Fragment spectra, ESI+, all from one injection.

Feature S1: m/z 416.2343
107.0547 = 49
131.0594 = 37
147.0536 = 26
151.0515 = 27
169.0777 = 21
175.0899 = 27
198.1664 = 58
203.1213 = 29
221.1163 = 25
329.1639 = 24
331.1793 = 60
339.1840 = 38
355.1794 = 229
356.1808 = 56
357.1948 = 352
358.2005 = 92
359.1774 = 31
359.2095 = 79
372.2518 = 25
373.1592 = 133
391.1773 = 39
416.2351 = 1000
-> Tentative composition C26H30N3O2+. Eluted at 3.2 min.
Peak assignments: 329.1639 C22H21N2O+; 331.1793 C22H23N2O+; 355.1794 C24H23N2O+; 357.1948 C24H25N2O+; 416.2351 C26H30N3O2+ precursor

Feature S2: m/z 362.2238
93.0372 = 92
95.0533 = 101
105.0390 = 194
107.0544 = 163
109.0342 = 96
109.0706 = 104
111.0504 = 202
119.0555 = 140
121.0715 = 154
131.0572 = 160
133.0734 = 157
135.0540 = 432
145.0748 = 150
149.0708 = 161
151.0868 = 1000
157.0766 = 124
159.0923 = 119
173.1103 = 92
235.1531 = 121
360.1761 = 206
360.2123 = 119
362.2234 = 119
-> By mass alone: 157.0766 C10H9N2+, 151.0868 C8H11N2O+. Eluted at 2.9 min.

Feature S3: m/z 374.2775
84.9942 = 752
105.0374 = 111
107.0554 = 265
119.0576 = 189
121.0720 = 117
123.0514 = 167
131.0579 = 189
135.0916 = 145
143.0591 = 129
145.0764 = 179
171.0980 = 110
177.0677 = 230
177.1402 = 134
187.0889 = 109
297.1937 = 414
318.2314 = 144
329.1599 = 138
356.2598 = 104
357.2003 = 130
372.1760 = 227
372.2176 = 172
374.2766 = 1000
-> By mass alone: 145.0764 C9H9N2+, 135.0916 C8H11N2+. Eluted at 2.1 min.

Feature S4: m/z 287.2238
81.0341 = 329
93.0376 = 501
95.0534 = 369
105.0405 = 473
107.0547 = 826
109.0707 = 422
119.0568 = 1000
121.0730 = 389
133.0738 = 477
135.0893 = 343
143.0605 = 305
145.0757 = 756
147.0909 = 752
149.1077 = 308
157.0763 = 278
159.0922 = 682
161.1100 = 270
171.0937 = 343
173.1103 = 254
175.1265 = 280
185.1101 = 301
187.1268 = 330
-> By mass alone: 157.0763 C10H9N2+, 149.1077 C9H13N2+, 145.0757 C9H9N2+, 143.0605 C9H7N2+, 81.0341 C5H5O+. Eluted at 0.2 min.

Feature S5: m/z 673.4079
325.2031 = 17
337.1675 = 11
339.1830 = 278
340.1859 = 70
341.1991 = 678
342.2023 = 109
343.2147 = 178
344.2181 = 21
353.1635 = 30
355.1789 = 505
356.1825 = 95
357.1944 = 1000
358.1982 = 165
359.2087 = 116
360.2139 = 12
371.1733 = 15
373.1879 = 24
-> Tentative composition C40H58NaO7+. This ion alone may not settle the call. Eluted at 3.4 min.

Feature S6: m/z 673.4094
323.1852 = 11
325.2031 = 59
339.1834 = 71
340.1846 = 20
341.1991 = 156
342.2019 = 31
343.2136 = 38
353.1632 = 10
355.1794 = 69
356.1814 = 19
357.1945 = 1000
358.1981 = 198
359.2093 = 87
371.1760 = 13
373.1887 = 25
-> Tentative composition C40H58NaO7+. This ion alone may not settle the call. Some main peaks are unassigned, so the spectrum may be mixed. Eluted at 2.8 min.

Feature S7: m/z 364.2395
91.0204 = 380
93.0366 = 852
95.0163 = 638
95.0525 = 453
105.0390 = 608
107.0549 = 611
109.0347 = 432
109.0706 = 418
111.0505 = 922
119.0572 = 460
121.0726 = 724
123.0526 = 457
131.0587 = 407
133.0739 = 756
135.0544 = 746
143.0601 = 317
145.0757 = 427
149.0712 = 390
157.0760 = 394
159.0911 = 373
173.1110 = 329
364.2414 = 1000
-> By mass alone: 157.0760 C10H9N2+, 145.0757 C9H9N2+, 143.0601 C9H7N2+. Eluted at 3.3 min.

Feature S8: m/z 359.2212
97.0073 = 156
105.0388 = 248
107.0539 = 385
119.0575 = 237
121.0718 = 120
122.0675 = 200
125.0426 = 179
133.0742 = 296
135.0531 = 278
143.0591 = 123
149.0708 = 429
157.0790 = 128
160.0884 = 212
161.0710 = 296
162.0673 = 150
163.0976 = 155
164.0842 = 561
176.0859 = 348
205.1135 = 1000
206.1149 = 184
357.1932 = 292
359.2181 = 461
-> By mass alone: 163.0976 C8H11N4+. Eluted at 0.6 min.

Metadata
Source: Sarcophyton glaucum
Mass spectrometer: maXis
Latitude and longitude as deposited: 7.27 N, 134.53 E
Material: soft coral crude extract
Strain: S. glaucum clade F
Setting: Short Drop-Off
Extract: dichloromethane-methanol (1:1)
Method: C18 reverse phase, ESI positive, maXis
Project: Sarcophyton coral samples from Palau
Accession: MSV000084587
